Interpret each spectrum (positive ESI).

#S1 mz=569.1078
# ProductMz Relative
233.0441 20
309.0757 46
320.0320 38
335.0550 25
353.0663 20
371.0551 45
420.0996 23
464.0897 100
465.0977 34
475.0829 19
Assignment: Best ion formula, uncertain: C31H21O11+. It comes off at 575 s.

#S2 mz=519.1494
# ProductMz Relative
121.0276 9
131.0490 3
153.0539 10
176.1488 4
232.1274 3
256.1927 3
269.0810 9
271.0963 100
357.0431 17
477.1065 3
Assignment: Tentatively 6'-Malonyl-3-Glu Medicarpin (NMR), COc1ccc2c(c1)OC1c3ccc(OC4OC(COC(=O)CC(=O)O)C(O)C(O)C4O)cc3OCC21 or a related isomer (C25H26O12, [M+H]+). Class: Isoflavonoids. It comes off at 648 s.
Chance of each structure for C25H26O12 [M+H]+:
- 6'-Malonyl-3-Glu Medicarpin (NMR), COc1ccc2c(c1)OC1c3ccc(OC4OC(COC(=O)CC(=O)O)C(O)C(O)C4O)cc3OCC21 (0.52)
- none of these (0.48)
Peaks:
- 271.0963 C16H15O4+
- 269.0810 C16H13O4+
- 153.0539 C8H9O3+
- 121.0276 C7H5O2+

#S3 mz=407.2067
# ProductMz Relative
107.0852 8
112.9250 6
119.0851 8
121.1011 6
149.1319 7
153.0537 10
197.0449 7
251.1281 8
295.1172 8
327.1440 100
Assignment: Best ion formula, uncertain: C22H31O7+. It comes off at 596 s.

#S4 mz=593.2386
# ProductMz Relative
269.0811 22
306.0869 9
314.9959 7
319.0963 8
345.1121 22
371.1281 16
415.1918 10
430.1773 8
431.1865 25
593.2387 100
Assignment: No confident match or formula. It comes off at 650 s.

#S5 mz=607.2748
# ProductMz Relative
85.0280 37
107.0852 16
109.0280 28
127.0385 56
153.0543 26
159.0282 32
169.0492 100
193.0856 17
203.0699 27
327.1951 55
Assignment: Best ion formula, uncertain: C31H43O12+. It comes off at 640 s.
Peaks:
- 327.1951 C21H27O3+
- 203.0699 C12H11O3+
- 193.0856 C11H13O3+
- 169.0492 C8H9O4+
- 159.0282 C6H7O5+
- 153.0543 C8H9O3+
- 127.0385 C6H7O3+
- 109.0280 C6H5O2+
- 107.0852 C8H11+
- 85.0280 C4H5O2+

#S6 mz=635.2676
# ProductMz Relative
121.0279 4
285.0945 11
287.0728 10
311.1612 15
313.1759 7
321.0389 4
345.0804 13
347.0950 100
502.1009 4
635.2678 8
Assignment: Likely formula C30H44O13 ([M+Na]+, ion C30H44NaO13+). It comes off at 600 s.

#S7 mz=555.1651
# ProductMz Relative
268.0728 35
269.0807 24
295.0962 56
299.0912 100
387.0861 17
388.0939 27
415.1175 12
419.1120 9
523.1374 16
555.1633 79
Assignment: Losses from the precursor: CH4O to 523.1374. Tentative formulas, best first: C32H27O9+ (score 0.85, explains 93%). The first would be C32H26O9 as [M+H]+. If C32H27O9+: fragment formulas: 523.1374 C31H23O8+, 419.1120 C24H19O7+, 415.1175 C25H19O6+, 387.0861 C23H15O6+, 299.0912 C17H15O5+, 295.0962 C18H15O4+, 269.0807 C16H13O4+. It comes off at 606 s.

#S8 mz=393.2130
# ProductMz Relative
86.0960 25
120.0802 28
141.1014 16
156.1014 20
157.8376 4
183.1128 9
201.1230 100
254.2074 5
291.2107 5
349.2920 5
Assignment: Likely formula C19H28N4O5 ([M+H]+, ion C19H29N4O5+). Class: Polypeptides. It comes off at 551 s.
Peaks:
- 201.1230 C9H17N2O3+
- 183.1128 C9H15N2O2+
- 156.1014 C8H14NO2+
- 141.1014 C7H13N2O+
- 120.0802 C8H10N+
- 86.0960 C5H12N+

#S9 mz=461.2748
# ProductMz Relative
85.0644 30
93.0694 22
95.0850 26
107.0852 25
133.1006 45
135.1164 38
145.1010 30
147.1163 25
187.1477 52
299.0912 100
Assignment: Small ions: 147.1163 C11H15+, 145.1010 C11H13+, 135.1164 C10H15+, 133.1006 C10H13+, 107.0852 C8H11+, 95.0850 C7H11+, 93.0694 C7H9+, 85.0644 C5H9O+. It comes off at 564 s.

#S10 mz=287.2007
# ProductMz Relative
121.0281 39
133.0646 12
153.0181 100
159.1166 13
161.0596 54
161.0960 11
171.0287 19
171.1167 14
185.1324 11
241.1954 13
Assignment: Best ion formula, uncertain: C19H27O2+. It comes off at 643 s.
Peaks:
- 185.1324 C14H17+
- 171.1167 C13H15+
- 161.0960 C11H13O+
- 161.0596 C10H9O2+
- 159.1166 C12H15+
- 133.0646 C9H9O+
- 121.0281 C7H5O2+

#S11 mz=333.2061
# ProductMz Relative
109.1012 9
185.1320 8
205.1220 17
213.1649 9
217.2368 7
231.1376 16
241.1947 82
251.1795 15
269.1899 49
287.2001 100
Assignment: Tentatively Gibberellin A12, C=C1CC23CC1CCC2C1(C)CCCC(C)(C(=O)O)C1C3C(=O)O or a related isomer (C20H28O4, [M+H]+). It comes off at 609 s.
Chance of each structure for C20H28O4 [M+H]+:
- Gibberellin A12, C=C1CC23CC1CCC2C1(C)CCCC(C)(C(=O)O)C1C3C(=O)O (0.42)
- C=C1C(=O)OC23CCC4C(C)(C(=O)O)CCCC4(C)C2CCC1C3 (0.04)
- none of these (0.54)
Peaks:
- 287.2001 C19H27O2+ (CH2O2 lost)
- 269.1899 C19H25O+ (CH2O2 + H2O lost)
- 251.1795 C19H23+ (CH6O4 lost)
- 241.1947 C18H25+ (C2H4O4 lost)
- 231.1376 C15H19O2+
- 205.1220 C13H17O2+
- 185.1320 C14H17+
- 109.1012 C8H13+

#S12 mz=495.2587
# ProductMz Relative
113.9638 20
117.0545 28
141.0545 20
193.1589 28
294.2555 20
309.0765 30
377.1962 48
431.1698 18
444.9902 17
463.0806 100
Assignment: Small ions: 141.0545 C7H9O3+, 117.0545 C5H9O3+. It comes off at 661 s.

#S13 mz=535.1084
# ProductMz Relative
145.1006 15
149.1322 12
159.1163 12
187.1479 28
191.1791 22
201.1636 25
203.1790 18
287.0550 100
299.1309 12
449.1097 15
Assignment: Tentatively Luteolin 7-O-(6''-malonylglucoside), O=C(O)CC(=O)OCC1OC(Oc2cc(O)c3c(=O)cc(-c4ccc(O)c(O)c4)oc3c2)C(O)C(O)C1O or a related isomer (C24H22O14, [M+H]+). It comes off at 625 s.
Peaks:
- 287.0550 C15H11O6+
- 159.1163 C12H15+
- 145.1006 C11H13+

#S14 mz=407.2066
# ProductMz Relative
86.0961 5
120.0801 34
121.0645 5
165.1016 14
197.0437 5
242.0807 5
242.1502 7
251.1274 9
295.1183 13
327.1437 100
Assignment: Small ions: 165.1016 C9H13N2O+, 120.0801 C8H10N+, 86.0961 C5H12N+. Possible markers: 120.0801 (phenylalanine immonium). It comes off at 547 s.

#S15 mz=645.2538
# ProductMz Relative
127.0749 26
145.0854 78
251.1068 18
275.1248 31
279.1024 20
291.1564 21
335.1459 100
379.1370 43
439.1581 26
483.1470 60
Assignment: Small ions: 145.0854 C7H13O3+, 127.0749 C7H11O2+. It comes off at 584 s.

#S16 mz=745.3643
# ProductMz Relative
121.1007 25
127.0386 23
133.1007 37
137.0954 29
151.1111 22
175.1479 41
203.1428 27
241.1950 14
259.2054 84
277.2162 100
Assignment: Best ion formula, uncertain: C36H57O16+. It comes off at 651 s.
Peaks:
- 277.2162 C18H29O2+
- 259.2054 C18H27O+
- 241.1950 C18H25+
- 203.1428 C14H19O+
- 175.1479 C13H19+
- 151.1111 C10H15O+
- 137.0954 C9H13O+
- 133.1007 C10H13+
- 127.0386 C6H7O3+
- 121.1007 C9H13+

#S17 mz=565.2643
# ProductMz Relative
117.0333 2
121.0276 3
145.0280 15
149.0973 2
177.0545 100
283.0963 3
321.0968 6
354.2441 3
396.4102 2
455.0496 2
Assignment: Best ion formula, uncertain: C29H41O11+. This ion alone may not settle the call. It comes off at 648 s.
Peaks:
- 321.0968 C16H17O7+
- 177.0545 C10H9O3+
- 145.0280 C9H5O2+

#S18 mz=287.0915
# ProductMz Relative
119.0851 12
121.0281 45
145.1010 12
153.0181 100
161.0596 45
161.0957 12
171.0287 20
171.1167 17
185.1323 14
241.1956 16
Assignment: Likely isosakuranetin, COc1ccc(C2CC(=O)c3c(O)cc(O)cc3O2)cc1 (C16H14O5, [M+H]+). It comes off at 643 s.
Chance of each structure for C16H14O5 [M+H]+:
- isosakuranetin, COc1ccc(C2CC(=O)c3c(O)cc(O)cc3O2)cc1 (0.80)
- none of these (0.20)
Peaks:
- 171.1167 C13H15+
- 171.0287 C7H7O5+
- 161.0596 C10H9O2+
- 153.0181 C7H5O4+
- 121.0281 C7H5O2+
- 119.0851 C9H11+

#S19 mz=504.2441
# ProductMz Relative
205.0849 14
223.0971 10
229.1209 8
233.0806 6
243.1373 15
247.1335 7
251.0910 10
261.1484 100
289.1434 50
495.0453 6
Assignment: Likely formula C23H34O11 ([M+NH4]+, ion C23H38NO11+). This ion alone may not settle the call. It comes off at 566 s.
Peaks:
- 261.1484 C16H21O3+
- 251.0910 C13H15O5+
- 243.1373 C16H19O2+
- 233.0806 C13H13O4+
- 229.1209 C15H17O2+
- 205.0849 C12H13O3+

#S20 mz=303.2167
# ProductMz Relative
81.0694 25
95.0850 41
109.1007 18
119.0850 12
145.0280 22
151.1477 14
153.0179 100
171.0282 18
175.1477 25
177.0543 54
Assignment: Small ions: 151.1477 C11H19+, 109.1007 C8H13+, 95.0850 C7H11+, 81.0694 C6H9+. It comes off at 560 s.

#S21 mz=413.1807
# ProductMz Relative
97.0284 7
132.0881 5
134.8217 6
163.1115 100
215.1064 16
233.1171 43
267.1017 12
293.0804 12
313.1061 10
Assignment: Best ion formula, uncertain: C20H29O9+. It comes off at 576 s.
Chance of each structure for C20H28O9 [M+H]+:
- Cc1cc2c(c(CO)c1CCOC1OC(CO)C(O)C(O)C1O)C(=O)C(C)C2O (0.17)
- Cc1cc2c(c(C)c1C(O)CO)C(=O)C(C)C2OC1OC(CO)C(O)C(O)C1O (0.04)
- Cc1cc2c(c(C)c1CC(O)O)C(=O)C(C)C2OC1OC(CO)C(O)C(O)C1O (0.03)
- none of these (0.76)
Peaks:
- 313.1061 C18H17O5+
- 267.1017 C17H15O3+
- 233.1171 C14H17O3+
- 215.1064 C14H15O2+
- 163.1115 C11H15O+
- 97.0284 C5H5O2+

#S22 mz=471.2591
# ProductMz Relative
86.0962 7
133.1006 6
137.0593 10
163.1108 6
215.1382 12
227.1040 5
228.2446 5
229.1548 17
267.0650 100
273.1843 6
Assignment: Ion formula C24H39O9+; adduct and structure open. This scan alone may not settle the call. Some main peaks are unassigned, so the spectrum may be mixed. It comes off at 545 s.

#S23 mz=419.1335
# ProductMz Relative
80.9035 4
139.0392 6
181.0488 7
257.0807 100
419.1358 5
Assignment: Likely formula C21H22O9 ([M+H]+, ion C21H23O9+). It comes off at 549 s.
Peaks:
- 419.1358 C21H23O9+ precursor
- 257.0807 C15H13O4+
- 181.0488 C9H9O4+
- 139.0392 C7H7O3+

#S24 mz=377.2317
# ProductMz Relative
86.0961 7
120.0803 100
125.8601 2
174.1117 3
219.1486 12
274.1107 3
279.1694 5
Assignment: Small ions: 120.0803 C8H10N+, 86.0961 C5H12N+. Possible markers: 120.0803 (phenylalanine immonium). It comes off at 565 s.

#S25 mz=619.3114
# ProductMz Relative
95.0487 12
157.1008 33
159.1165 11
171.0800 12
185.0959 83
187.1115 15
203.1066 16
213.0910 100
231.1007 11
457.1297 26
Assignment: Tentative formulas, best first: C33H47O11+ (score 0.73, explains 84%). The first would be C33H46O11 as [M+H]+. If C33H47O11+: peaks explained: 231.1007 C14H15O3+, 213.0910 C14H13O2+, 203.1066 C13H15O2+, 187.1115 C13H15O+, 185.0959 C13H13O+, 171.0800 C12H11O+, 159.1165 C12H15+, 157.1008 C12H13+, 95.0487 C6H7O+. It comes off at 636 s.

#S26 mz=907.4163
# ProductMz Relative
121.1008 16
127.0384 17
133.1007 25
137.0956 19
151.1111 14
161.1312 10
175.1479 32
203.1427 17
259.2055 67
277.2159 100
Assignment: Small ions: 151.1111 C10H15O+, 137.0956 C9H13O+, 133.1007 C10H13+, 127.0384 C6H7O3+, 121.1008 C9H13+. It comes off at 651 s.

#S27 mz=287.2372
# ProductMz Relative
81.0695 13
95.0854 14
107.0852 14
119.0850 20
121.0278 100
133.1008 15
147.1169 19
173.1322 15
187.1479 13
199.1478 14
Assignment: Ion formula C20H31O+; adduct and structure open. It comes off at 677 s.
Peaks:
- 199.1478 C15H19+ (C5H12O lost)
- 187.1479 C14H19+
- 173.1322 C13H17+
- 147.1169 C11H15+
- 133.1008 C10H13+
- 119.0850 C9H11+
- 107.0852 C8H11+
- 95.0854 C7H11+
- 81.0695 C6H9+

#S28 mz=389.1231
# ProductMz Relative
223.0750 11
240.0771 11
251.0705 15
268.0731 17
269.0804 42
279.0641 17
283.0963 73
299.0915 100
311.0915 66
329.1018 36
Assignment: Likely formula C20H20O8 ([M+H]+, ion C20H21O8+). It comes off at 640 s.
Peaks:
- 329.1018 C18H17O6+ (C2H4O2 lost)
- 299.0915 C17H15O5+ (C3H6O3 lost)
- 283.0963 C17H15O4+
- 279.0641 C17H11O4+
- 269.0804 C16H13O4+
- 268.0731 C16H12O4+•
- 251.0705 C16H11O3+
- 240.0771 C15H12O3+•
- 223.0750 C15H11O2+

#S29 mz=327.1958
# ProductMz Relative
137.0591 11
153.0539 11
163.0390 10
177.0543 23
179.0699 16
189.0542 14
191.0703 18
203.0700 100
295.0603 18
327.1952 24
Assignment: Tentative formulas, best first: C21H27O3+ (score 0.78, explains 68%). If C21H27O3+: peaks explained: 203.0700 C12H11O3+, 191.0703 C11H11O3+, 189.0542 C11H9O3+, 179.0699 C10H11O3+, 177.0543 C10H9O3+, 163.0390 C9H7O3+, 153.0539 C8H9O3+, 137.0591 C8H9O2+. It comes off at 632 s.

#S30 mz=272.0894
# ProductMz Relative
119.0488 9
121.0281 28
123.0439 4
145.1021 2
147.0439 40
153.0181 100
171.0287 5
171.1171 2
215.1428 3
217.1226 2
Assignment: Small ions: 171.0287 C7H7O5+. Tentative formulas, best first: C8H19NO7P+ (score 0.34, explains 72%); C13H15NNaO4+ (score 0.31, explains 75%). It comes off at 580 s.

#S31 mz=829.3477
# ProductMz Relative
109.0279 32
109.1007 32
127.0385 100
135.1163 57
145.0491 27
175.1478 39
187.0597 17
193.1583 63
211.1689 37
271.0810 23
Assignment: Small ions: 145.0491 C6H9O4+, 135.1163 C10H15+, 127.0385 C6H7O3+, 109.1007 C8H13+, 109.0279 C6H5O2+. It comes off at 586 s.

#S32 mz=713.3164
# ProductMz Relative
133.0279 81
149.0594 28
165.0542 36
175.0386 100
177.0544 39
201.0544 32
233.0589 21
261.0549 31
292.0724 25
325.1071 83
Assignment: No annotation. It comes off at 621 s.

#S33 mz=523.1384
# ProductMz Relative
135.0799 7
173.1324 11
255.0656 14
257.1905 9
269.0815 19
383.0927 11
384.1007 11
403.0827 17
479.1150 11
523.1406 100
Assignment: Small ions: 173.1324 C13H17+, 135.0799 C9H11O+. It comes off at 676 s.

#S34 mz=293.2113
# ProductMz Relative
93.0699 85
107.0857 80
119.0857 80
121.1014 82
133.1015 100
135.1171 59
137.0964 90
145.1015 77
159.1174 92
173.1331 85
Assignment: Likely formula C18H28O3 ([M+H]+, ion C18H29O3+). It comes off at 626 s.
Peaks:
- 159.1174 C12H15+
- 145.1015 C11H13+
- 137.0964 C9H13O+
- 135.1171 C10H15+
- 133.1015 C10H13+
- 121.1014 C9H13+
- 119.0857 C9H11+
- 107.0857 C8H11+
- 93.0699 C7H9+

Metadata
Organism or sample type: Sorghum bicolor
MS platform: Orbitrap Fusion
Sample: material: root; method: HSS T3 reversed-phase LC, positive ESI, Orbitrap Fusion; strain: accession PI56
Project: Sorghum Root Metabolomics
Keywords: Sorghum, root, plant
